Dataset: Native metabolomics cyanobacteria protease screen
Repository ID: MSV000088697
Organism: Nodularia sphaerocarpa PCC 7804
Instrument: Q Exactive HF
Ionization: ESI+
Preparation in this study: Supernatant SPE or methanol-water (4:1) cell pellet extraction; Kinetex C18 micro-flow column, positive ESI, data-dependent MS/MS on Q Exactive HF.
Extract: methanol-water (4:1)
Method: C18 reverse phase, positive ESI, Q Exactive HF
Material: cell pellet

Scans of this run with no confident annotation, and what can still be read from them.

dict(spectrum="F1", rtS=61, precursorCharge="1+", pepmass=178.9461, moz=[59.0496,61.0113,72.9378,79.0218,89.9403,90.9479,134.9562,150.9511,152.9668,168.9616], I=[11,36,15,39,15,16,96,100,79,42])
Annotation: Likely inorganic or metal-containing ion.

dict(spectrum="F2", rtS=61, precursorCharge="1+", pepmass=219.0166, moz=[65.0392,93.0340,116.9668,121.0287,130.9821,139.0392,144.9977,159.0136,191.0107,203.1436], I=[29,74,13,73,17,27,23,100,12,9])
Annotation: Small ions: 139.0392 C7H7O3+, 65.0392 C5H5+.

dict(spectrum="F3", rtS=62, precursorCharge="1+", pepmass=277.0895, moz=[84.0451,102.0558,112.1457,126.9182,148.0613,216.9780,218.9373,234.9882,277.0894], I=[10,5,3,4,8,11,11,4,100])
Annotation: Composition C9H18NaO8+; not identified further. This ion alone may not settle the call.

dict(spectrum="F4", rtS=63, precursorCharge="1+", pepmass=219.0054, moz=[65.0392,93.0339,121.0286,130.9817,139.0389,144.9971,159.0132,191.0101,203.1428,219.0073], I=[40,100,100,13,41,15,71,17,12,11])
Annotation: Best ion formula, uncertain: C7H8O6P+.
Peaks: 65.0392 = C5H5+ (loss of C2H3O6P); 93.0339 = C6H5O+ (loss of CH3O5P); 121.0286 = C7H5O2+ (loss of H3PO4); 139.0389 = C7H7O3+ (loss of HPO3); 191.0101 = C6H8O5P+ (loss of CO); 219.0073 = precursor

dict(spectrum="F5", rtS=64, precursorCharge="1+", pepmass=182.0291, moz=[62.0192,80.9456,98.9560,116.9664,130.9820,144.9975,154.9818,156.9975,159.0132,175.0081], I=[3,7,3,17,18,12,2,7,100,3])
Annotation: Likely inorganic or metal-containing ion. This scan alone may not settle the call.

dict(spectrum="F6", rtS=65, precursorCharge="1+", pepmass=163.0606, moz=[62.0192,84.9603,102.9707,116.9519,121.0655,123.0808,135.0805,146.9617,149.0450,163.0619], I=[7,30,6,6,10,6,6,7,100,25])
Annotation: Likely siloxane background ion.

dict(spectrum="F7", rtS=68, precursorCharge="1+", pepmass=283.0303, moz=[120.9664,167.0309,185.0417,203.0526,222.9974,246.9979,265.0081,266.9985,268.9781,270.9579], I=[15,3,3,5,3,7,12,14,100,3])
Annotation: Likely inorganic or metal-containing ion.

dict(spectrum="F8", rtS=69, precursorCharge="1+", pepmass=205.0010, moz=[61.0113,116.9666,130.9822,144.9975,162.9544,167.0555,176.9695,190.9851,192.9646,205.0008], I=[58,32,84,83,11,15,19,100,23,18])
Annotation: Likely inorganic or metal-containing ion.

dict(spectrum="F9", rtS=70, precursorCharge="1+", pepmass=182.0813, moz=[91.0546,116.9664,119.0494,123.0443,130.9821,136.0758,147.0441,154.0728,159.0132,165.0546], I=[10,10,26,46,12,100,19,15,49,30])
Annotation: Likely Tyrosine, NC(Cc1ccc(O)cc1)C(=O)O (C9H11NO3, [M+H]+). Likely class: Carboxylic acids and derivatives.
Peaks: 91.0546 = C7H7+ benzyl/tropylium; 119.0494 = C8H7O+ (loss of CH5NO2); 123.0443 = C7H7O2+ (loss of C2H5NO); 136.0758 = C8H10NO+ tyrosine immonium; 147.0441 = C9H7O2+ (loss of H2O + NH3); 165.0546 = C9H9O3+ (loss of NH3)
Chance of each structure for C9H11NO3 [M+H]+: 87% Tyrosine, NC(Cc1ccc(O)cc1)C(=O)O; 13% other

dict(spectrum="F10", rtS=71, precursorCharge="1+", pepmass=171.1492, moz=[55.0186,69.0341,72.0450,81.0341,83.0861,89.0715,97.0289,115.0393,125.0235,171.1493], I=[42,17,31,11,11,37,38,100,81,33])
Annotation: Composition C9H19N2O+; not identified further. Much of the strong signal is not assigned to this ion.

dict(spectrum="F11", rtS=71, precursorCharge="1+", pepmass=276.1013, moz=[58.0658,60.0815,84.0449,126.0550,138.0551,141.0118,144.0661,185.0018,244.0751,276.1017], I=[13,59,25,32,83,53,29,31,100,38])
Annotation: Precursor loses CH4O to 244.0751. Small ions: 144.0661 C6H10NO3+, 138.0551 C7H8NO2+, 126.0550 C6H8NO2+, 84.0449 C4H6NO+.

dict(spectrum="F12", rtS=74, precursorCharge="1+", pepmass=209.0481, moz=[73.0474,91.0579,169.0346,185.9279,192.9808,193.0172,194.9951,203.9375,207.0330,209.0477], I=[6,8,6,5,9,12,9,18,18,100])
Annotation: Likely siloxane background ion. This scan alone may not settle the call.

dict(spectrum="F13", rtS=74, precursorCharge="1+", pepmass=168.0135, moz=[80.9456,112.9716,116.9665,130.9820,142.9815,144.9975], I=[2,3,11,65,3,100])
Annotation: Likely inorganic or metal-containing ion. This scan alone may not settle the call.

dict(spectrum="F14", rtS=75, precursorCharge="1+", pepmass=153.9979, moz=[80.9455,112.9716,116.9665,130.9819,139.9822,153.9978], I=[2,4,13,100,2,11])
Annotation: Likely inorganic or metal-containing ion.

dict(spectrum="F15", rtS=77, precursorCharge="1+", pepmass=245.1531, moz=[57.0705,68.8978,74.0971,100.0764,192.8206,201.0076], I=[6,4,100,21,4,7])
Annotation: Small ions: 74.0971 C4H12N+, 57.0705 C4H9+.

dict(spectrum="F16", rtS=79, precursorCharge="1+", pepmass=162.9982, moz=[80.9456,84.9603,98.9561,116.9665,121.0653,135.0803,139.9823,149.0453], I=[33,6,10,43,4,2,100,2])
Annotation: Likely inorganic or metal-containing ion.

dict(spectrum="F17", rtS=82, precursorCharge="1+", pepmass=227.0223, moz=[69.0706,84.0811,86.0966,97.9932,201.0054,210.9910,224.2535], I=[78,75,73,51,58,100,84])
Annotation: Likely inorganic or metal-containing ion. This scan alone may not settle the call.

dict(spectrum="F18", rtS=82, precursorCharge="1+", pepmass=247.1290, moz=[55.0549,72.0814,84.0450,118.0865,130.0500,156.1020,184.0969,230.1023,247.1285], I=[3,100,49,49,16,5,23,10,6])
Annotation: Likely gamma-glutamylvaline, CC(C)C(NC(=O)CCC(N)C(=O)O)C(=O)O (C10H18N2O5, [M+H]+). Likely class: Carboxylic acids and derivatives.
Peaks: 72.0814 = C4H10N+ valine immonium; 84.0450 = C4H6NO+ (loss of C6H13NO4); 118.0865 = C5H12NO2+ (loss of C5H7NO3); 130.0500 = C5H8NO3+ (loss of C5H11NO2); 156.1020 = C8H14NO2+ (loss of C2H5NO3); 184.0969 = C9H14NO3+ (loss of CH5NO2); 230.1023 = C10H16NO5+ (loss of NH3); 247.1285 = precursor
Chance of each structure for C10H18N2O5 [M+H]+: 71% gamma-glutamylvaline, CC(C)C(NC(=O)CCC(N)C(=O)O)C(=O)O; 4% 2-amino-5-[[(1S)-1-carboxybutyl]amino]-5-oxopentanoic acid, CCCC(NC(=O)CCC(N)C(=O)O)C(=O)O; 25% other

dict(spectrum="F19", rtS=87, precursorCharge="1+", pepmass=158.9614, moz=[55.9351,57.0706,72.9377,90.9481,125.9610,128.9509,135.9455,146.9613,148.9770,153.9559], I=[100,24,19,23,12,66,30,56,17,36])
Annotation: Likely inorganic or metal-containing ion.

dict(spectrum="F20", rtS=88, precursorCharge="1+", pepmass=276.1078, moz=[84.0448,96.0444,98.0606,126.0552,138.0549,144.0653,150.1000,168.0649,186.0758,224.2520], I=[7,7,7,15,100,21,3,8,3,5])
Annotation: Likely N-Acetylmuramic Acid, CC(=O)NC1C(O)OC(CO)C(O)C1OC(C)C(=O)O (C11H19NO8, [M+H-H2O]+).
Peaks: 84.0448 = C4H6NO+ (loss of C7H12O6); 96.0444 = C5H6NO+ (loss of C6H12O6); 98.0606 = C5H8NO+ (loss of C6H10O6); 126.0552 = C6H8NO2+ (loss of C5H10O5); 138.0549 = C7H8NO2+ (loss of C4H10O5); 144.0653 = C6H10NO3+ (loss of C5H8O4)
Chance of each structure: 76% N-Acetylmuramic Acid, CC(=O)NC1C(O)OC(CO)C(O)C1OC(C)C(=O)O as [M+H-H2O]+; 13% CC(O)=NC1C2OCC(O2)C(O)C1OC(C)C(=O)O as [M+H]+; 11% other

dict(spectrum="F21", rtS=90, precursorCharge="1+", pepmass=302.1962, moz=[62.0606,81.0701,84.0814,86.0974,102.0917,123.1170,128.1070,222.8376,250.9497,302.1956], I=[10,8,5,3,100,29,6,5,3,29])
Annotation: [M+H]+ of C15H27NO5; best candidate, uncertain: CC1(C)CC(OC(=O)CCC(=O)O)CC(C)(C)N1CCO.
Peaks: 62.0606 = C2H8NO+; 81.0701 = C6H9+; 84.0814 = C5H10N+; 102.0917 = C5H12NO+; 123.1170 = C9H15+ (loss of C6H13NO5); 128.1070 = C7H14NO+ (loss of C8H14O4); 302.1956 = precursor
Chance of each structure for C15H27NO5 [M+H]+: 70% CC1(C)CC(OC(=O)CCC(=O)O)CC(C)(C)N1CCO; 30% other

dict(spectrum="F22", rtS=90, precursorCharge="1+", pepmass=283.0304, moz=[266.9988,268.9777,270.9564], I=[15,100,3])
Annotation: Likely inorganic or metal-containing ion.

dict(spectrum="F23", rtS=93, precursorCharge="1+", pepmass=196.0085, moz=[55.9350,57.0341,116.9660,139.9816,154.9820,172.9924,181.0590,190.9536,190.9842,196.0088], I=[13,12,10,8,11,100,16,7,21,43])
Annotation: Likely inorganic or metal-containing ion.

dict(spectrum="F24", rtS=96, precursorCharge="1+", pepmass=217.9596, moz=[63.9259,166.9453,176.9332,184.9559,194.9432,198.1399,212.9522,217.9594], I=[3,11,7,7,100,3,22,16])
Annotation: Likely inorganic or metal-containing ion.

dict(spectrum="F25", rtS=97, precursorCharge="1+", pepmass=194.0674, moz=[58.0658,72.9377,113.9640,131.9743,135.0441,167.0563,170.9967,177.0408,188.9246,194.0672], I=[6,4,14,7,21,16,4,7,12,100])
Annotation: [M+H]+ of C7H7N5O2; best candidate, uncertain: 6-(hydroxymethyl)-2-imino-1H-pteridin-4-ol, N=c1nc(O)c2nc(CO)cnc2[nH]1.

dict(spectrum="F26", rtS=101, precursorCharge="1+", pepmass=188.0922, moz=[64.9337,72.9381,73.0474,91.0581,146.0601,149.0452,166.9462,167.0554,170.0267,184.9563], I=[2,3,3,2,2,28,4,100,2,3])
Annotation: Likely siloxane background ion.

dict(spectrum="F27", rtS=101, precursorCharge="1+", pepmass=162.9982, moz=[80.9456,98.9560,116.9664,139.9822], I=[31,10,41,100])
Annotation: Likely inorganic or metal-containing ion.

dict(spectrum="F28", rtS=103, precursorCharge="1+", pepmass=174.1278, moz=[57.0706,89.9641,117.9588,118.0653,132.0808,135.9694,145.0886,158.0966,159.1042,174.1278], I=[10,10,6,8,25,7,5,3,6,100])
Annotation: [M+H]+ of C12H15N; best candidate, uncertain: 2,2,4-Trimethyl-1,2-dihydroquinoline, CC1=CC(C)(C)Nc2ccccc21.
Peaks: 57.0706 = C4H9+ (loss of C8H7N); 118.0653 = C8H8N+ (loss of C4H8); 132.0808 = C9H10N+ (loss of C3H6); 145.0886 = C10H11N+•; 158.0966 = C11H12N+ (loss of CH4); 159.1042 = C11H13N+•; 174.1278 = precursor
Chance of each structure for C12H15N [M+H]+: 64% 2,2,4-Trimethyl-1,2-dihydroquinoline, CC1=CC(C)(C)Nc2ccccc21; 6% 3-tert-butyl-1H-indole, CC(C)(C)c1c[nH]c2ccccc12; 4% 2-tert-butyl-3H-indole, CC(C)(C)C1=Nc2ccccc2C1; 26% other

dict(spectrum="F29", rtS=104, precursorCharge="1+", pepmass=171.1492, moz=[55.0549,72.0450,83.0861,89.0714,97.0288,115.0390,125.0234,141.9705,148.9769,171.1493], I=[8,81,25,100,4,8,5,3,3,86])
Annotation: Likely formula C9H18N2O ([M+H]+, ion C9H19N2O+).
Peaks: 55.0549 = C4H7+ (loss of C5H12N2O); 72.0450 = C3H6NO+ (loss of C6H13N); 83.0861 = C6H11+ (loss of C3H8N2O); 89.0714 = C3H9N2O+ (loss of C6H10); 171.1493 = precursor
Chance of each structure for C9H18N2O [M+H]+: 28% 3-Cyclohexyl-1,1-dimethylurea, CN(C)C(=O)NC1CCCCC1; 72% other

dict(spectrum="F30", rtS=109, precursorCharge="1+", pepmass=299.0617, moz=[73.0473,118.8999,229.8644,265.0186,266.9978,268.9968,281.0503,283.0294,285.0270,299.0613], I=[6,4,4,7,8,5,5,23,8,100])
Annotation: Likely metal adduct ion.
